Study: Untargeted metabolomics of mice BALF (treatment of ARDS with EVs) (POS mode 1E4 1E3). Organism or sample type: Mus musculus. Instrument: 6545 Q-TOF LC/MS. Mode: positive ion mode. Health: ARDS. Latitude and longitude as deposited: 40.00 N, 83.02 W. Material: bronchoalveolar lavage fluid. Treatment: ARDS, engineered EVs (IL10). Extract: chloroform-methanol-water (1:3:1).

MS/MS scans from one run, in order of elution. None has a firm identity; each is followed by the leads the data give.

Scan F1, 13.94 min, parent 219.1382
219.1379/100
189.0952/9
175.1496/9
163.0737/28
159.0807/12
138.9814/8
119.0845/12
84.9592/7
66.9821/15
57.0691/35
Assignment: Best ion formula, uncertain: C14H19O2+. A better scan would help confirm this.

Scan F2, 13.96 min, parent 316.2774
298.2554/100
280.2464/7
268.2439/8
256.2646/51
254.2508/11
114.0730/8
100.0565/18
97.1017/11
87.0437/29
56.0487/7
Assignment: Unassigned.

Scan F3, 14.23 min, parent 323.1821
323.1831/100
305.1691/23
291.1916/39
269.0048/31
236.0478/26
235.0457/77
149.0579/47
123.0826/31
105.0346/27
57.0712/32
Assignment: Unknown.

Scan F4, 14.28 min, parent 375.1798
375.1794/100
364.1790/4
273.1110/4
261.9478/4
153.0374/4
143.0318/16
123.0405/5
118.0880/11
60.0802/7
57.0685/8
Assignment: Best ion formula, uncertain: C19H28NaO6+.

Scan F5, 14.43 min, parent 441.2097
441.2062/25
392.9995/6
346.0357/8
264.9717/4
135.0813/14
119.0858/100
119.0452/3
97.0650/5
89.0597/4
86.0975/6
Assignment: Not annotated.

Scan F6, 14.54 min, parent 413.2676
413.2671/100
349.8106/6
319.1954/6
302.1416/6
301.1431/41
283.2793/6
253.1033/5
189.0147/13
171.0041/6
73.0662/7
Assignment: Ion formula C24H38NaO4+; adduct and structure open.

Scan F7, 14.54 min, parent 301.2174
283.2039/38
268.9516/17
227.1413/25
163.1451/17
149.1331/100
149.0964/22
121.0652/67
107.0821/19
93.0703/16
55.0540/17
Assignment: Tentatively Methandrostenolone, CC12C=CC(=O)C=C1CCC1C2CCC2(C)C1CCC2(C)O or a related isomer (C20H28O2, [M+H]+).

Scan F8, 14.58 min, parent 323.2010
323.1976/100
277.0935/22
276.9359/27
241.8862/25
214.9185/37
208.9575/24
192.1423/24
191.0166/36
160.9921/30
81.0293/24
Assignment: Best ion formula, uncertain: C20H28NaO2+. Another ion of the same compound would help confirm this. Much of the strong signal is not assigned to this ion.

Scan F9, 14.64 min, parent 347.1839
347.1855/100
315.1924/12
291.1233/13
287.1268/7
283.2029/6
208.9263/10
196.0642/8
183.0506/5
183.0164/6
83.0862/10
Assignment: No annotation.

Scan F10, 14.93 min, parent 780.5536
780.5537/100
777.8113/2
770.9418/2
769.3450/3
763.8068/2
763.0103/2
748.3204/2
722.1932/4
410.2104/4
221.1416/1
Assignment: Best ion formula, uncertain: C42H80NNaO8P+. A better scan would help confirm this.

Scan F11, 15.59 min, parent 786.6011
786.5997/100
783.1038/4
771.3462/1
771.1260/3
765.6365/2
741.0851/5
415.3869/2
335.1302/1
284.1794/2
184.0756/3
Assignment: Best ion formula, uncertain: C44H85NO8P+. A better scan would help confirm this.

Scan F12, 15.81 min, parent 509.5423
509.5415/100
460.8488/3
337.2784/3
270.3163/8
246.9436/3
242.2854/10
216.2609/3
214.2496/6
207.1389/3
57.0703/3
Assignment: Unknown.

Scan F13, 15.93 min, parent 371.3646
371.3629/33 "precursor"
362.2689/7
310.3142/14
283.2803/5
282.2805/100 "C18H36NO+"
147.0640/6
129.0548/8
90.0916/8 "C4H12NO+"
83.0519/5
57.0700/8 "C4H9+"
Assignment: Best ion formula, uncertain: C22H47N2O2+.

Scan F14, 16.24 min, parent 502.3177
189.1124/16 "C9H17O4+"
171.1021/21 "C9H15O3+"
153.0910/16 "C9H13O2+"
149.0968/37 "C10H13O+"
133.1019/100 "C10H13+"
111.0797/9 "C7H11O+"
91.0541/8 "C7H7+ benzyl/tropylium"
87.0811/7 "C5H11O+"
85.0648/15 "C5H9O+"
69.0702/10 "C5H9+"
Assignment: [M+NH4]+ of C29H40O6, probably CCCc1ccc(C2OC(C(O)CO)C3OC(c4ccc(CCC)cc4)OC(CCC)C3O2)cc1.
Ranked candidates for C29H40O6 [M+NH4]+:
- CCCc1ccc(C2OC(C(O)CO)C3OC(c4ccc(CCC)cc4)OC(CCC)C3O2)cc1 0.77
- something else 0.23

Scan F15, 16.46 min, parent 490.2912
490.2924/30 "precursor"
431.2196/68 "C19H37NaO7P+"
428.0697/9
285.2416/51
211.2051/9 "C14H27O+"
146.9823/100 "C2H5NaO4P+"
116.9176/8
104.1047/13
86.0980/31
71.0866/8 "C5H11+"
Assignment: Tentatively the lipid LPC 14:0 (C22H46NO7P, [M+Na]+).

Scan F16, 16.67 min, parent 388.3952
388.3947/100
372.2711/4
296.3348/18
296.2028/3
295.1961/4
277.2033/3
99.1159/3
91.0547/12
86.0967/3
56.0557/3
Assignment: Ion formula C27H50N+; adduct and structure open.

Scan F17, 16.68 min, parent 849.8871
811.3197/3
782.5645/28
781.5557/10
723.4893/9
453.4781/18 "C29H61N2O+"
426.4496/11
425.4482/100 "C27H57N2O+"
397.4180/17
127.1489/3
86.0959/4 "C5H12N+"
Assignment: Best ion formula, uncertain: C54H113N4O2+. Another ion of the same compound would help confirm this.

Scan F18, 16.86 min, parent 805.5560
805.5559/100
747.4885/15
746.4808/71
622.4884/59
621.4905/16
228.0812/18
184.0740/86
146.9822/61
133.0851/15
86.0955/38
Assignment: Best ion formula, uncertain: C44H80NNaO8P+. The selected precursor is its M+1 isotope peak.

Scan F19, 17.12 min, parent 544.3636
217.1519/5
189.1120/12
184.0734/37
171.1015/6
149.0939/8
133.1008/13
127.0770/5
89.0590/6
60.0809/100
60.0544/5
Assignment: Unknown.

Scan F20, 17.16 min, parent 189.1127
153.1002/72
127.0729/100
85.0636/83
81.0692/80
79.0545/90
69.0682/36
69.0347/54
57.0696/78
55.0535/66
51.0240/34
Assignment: Ion formula C9H17O4+; adduct and structure open. Another ion of the same compound would help confirm this.

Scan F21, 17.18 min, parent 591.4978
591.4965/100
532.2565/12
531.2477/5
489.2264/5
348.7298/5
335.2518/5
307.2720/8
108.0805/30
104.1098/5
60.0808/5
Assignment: Unassigned.

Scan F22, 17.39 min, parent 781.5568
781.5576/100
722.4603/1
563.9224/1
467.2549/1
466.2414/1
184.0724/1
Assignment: Best ion formula, uncertain: C42H80NNaO8P+. The selected precursor is its M+1 isotope peak.

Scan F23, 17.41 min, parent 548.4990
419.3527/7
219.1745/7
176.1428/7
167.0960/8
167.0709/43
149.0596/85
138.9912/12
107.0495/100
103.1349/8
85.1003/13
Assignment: Not annotated.

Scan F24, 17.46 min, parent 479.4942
479.4948/100 "precursor"
339.2925/6
268.3008/33 "C18H38N+"
187.0780/2
186.2228/22 "C12H28N+"
184.2030/3
111.1137/3
99.1152/4
89.0603/3
69.0679/3
Assignment: Best ion formula, uncertain: C31H63N2O+. A better scan would help confirm this.
Ranked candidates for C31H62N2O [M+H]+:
- CCCCCCCCC=CCCCCCCCCNC(=O)NCCCCCCCCCCCC (in silico) 0.12
- something else 0.88

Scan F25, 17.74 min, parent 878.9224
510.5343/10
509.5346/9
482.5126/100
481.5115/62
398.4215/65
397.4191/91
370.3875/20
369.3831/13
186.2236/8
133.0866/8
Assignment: Unassigned.

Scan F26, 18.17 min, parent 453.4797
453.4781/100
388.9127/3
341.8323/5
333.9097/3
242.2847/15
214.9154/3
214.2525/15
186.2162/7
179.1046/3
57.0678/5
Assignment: Best ion formula, uncertain: C29H61N2O+.

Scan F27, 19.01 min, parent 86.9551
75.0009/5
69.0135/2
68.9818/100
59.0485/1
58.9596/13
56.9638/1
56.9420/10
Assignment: Reads as inorganic or metal-containing ion.

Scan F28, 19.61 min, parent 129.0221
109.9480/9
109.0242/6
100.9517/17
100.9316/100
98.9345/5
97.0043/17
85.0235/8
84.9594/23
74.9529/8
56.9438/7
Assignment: Reads as inorganic or metal-containing ion.

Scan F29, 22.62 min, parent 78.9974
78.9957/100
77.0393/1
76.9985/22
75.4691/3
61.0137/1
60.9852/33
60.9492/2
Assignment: Reads as inorganic or metal-containing ion. A better scan would help confirm this.

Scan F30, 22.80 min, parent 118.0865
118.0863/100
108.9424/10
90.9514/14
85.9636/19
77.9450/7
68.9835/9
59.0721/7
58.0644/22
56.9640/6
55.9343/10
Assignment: Ion formula C5H12NO2+; adduct and structure open.

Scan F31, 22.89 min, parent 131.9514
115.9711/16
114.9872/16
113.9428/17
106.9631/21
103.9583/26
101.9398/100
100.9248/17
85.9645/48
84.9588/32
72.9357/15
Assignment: Reads as inorganic or metal-containing ion.

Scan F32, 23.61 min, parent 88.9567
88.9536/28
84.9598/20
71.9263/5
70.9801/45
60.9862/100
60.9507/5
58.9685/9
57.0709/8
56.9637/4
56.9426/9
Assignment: Reads as inorganic or metal-containing ion.

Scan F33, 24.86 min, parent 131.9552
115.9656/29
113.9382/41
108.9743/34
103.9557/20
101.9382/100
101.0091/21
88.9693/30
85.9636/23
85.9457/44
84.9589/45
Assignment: Reads as inorganic or metal-containing ion.
